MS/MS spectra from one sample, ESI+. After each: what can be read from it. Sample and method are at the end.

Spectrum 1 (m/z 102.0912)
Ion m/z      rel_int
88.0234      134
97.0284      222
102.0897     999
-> Ion formula probably C5H12NO+. Observed at 0.7 min.

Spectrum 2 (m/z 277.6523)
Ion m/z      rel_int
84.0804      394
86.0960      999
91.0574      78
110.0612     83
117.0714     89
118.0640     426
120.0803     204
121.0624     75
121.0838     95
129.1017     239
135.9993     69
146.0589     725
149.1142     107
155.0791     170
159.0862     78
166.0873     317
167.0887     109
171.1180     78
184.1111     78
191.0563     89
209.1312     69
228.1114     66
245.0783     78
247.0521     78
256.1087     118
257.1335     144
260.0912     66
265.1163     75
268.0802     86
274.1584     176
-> No annotation. Observed at 2.4 min.

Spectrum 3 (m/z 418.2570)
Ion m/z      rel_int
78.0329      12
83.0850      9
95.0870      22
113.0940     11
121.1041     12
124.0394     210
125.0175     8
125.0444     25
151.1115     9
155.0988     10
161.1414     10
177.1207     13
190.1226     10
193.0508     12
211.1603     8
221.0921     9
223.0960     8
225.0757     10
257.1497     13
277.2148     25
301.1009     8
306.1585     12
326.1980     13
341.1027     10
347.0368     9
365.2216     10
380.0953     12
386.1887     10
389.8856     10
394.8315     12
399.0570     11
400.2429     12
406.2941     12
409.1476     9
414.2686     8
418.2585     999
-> Ion formula probably C24H36NO5+. Estimated probability 0.53. Observed at 3.1 min.
Annotated peaks: 78.0329 = C5H4N+; 83.0850 = C6H11+; 124.0394 = C6H6NO2+; 151.1115 = C10H15O+; 190.1226 = C12H16NO+; 223.0960 = C12H15O4+; 225.0757 = C11H13O5+; 277.2148 = C18H29O2+; 418.2585 = precursor

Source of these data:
Source: Homo sapiens
Acquired on: maXis
This injection: method: reverse phase C18, ESI positive, maXis II; extract: methanol-water (1:1); material: feces; clinical group: healthy
Study: twin study
MassIVE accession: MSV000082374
